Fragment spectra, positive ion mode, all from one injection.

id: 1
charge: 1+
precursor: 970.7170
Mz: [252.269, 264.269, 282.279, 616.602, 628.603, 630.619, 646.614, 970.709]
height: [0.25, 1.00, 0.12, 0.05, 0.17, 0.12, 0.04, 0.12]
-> A weak lead: Hex2Cer 42:3;O2, C54H99NO13, [M+H]+. Confidence 0.54. Observed at 22.7 min.
Peak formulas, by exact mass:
970.709: C54H100NO13+ precursor
646.614: C42H80NO3+
630.619: C42H80NO2+
628.603: C42H78NO2+
616.602: C41H78NO2+
282.279: C18H36NO+
264.269: C18H34N+
252.269: C17H34N+

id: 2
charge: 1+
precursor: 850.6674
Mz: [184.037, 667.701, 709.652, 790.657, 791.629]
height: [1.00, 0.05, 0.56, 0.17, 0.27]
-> Probably PC O-42:5, C50H92NO7P, as [M+H]+. A better scan would help confirm this. Confidence 0.71. Observed at 22.9 min.
Peak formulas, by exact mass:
791.629: C48H88O6P+ loss of C2H5NO
709.652: C48H85O3+
184.037: C4H11NO5P+

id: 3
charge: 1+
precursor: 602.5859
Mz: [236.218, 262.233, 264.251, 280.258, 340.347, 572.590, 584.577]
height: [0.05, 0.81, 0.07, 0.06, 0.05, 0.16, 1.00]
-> A weak lead: Cer 40:2;O2, C40H77NO3, [M+H-H2O]+. A better scan would help confirm this. Confidence 0.62. Observed at 23.6 min.
Peak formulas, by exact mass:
584.577: C40H74NO+ loss of H2O

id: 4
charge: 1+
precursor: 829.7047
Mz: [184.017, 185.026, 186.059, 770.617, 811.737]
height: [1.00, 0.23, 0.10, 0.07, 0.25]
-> A weak lead: SM 43:2;O2, C48H95N2O6P, [M+H]+. What was isolated is the M+2 isotope of that ion. Confidence 0.61. Observed at 23.6 min.

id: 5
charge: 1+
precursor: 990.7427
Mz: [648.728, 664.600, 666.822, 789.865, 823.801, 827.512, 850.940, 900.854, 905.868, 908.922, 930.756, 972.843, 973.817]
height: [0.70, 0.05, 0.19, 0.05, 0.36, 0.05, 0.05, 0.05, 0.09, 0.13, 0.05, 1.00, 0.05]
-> Ion formula probably C54H104NO14+. This ion alone may not settle the call. Some main peaks are unassigned, so the spectrum may be mixed. Observed at 23.7 min.

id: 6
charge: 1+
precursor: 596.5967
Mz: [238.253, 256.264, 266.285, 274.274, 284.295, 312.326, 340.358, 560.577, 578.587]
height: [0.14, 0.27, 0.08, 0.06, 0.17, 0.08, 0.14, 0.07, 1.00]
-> Probably Cer 38:0;O2, C38H77NO3, as [M+H]+. Confidence 0.82. Observed at 23.8 min.
Peak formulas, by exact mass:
578.587: C38H76NO2+ loss of H2O
560.577: C38H74NO+ loss of 2 H2O
340.358: C22H46NO+
312.326: C20H42NO+
284.295: C18H38NO+
274.274: C16H36NO2+
266.285: C18H36N+
256.264: C16H34NO+
238.253: C16H32N+

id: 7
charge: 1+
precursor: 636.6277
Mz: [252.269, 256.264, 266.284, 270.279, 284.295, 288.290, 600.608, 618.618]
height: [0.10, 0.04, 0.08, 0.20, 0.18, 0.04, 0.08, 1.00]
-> A weak lead: Cer 41:1;O2, C41H81NO3, [M+H]+. Confidence 0.55. Observed at 24.3 min.
Peak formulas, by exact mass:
618.618: C41H80NO2+ loss of H2O
600.608: C41H78NO+ loss of 2 H2O
288.290: C17H38NO2+
284.295: C18H38NO+
270.279: C17H36NO+
266.284: C18H36N+
256.264: C16H34NO+
252.269: C17H34N+

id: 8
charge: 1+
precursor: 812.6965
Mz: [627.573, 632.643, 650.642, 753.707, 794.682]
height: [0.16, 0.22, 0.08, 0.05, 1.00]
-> The ion is C48H94NO8+. A better scan would help confirm this. Observed at 24.4 min.

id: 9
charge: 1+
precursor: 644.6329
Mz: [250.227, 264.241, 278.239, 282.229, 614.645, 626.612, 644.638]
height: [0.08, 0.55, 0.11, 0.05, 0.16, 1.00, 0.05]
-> The ion is C43H82NO2+. A better scan would help confirm this. Some main peaks are unassigned, so the spectrum may be mixed. Observed at 24.7 min.

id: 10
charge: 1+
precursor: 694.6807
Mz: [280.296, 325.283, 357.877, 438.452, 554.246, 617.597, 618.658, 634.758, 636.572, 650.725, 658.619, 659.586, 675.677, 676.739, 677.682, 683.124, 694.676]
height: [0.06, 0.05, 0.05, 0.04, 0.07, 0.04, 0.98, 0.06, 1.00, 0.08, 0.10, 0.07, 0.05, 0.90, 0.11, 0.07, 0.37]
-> Reads as inorganic or metal-containing ion. Confidence 0.65. Observed at 24.8 min.

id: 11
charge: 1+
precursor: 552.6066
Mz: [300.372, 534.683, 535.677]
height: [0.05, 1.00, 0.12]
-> Ion formula probably C37H78NO+. Observed at 25.1 min.

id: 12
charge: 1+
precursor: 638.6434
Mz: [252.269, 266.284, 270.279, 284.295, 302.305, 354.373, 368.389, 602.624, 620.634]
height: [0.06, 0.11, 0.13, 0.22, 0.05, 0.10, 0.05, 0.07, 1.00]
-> Probably Cer 41:0;O2, C41H83NO3, as [M+H]+. Confidence 0.82. Observed at 25.1 min.
Peak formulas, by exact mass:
620.634: C41H82NO2+ loss of H2O
602.624: C41H80NO+ loss of 2 H2O
368.389: C24H50NO+
354.373: C23H48NO+
302.305: C18H40NO2+
284.295: C18H38NO+
270.279: C17H36NO+
266.284: C18H36N+
252.269: C17H34N+

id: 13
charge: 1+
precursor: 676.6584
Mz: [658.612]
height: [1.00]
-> The ion is C44H86NO3+. A better scan would help confirm this. Some main peaks are unassigned, so the spectrum may be mixed. Observed at 25.1 min.

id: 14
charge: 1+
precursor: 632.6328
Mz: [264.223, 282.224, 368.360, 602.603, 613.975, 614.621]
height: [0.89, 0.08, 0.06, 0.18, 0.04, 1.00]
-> Ion formula probably C42H82NO2+. Observed at 25.3 min.

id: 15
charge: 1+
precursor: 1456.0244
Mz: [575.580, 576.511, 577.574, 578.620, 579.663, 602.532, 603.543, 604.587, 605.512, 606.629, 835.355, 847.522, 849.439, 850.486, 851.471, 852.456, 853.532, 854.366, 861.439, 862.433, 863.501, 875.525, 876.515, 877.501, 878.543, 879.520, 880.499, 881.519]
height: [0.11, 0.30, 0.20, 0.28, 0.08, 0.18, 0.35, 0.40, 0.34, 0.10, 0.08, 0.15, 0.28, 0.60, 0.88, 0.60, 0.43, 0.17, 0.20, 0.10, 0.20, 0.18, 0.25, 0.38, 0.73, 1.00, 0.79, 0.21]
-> Ion formula probably C81H149O17P2+. This ion alone may not settle the call. Some main peaks are unassigned, so the spectrum may be mixed. Observed at 25.4 min.

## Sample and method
Sample origin: Homo sapiens
Mass spectrometer: LTQ Orbitrap Velos
Method: positive ion mode lipidomics, LC-MS/MS
Material: cultured cells (lipid extract)
Time: 48 h post infection
Strain: Huh7 cell line
Treatment: Zika virus infection
Project: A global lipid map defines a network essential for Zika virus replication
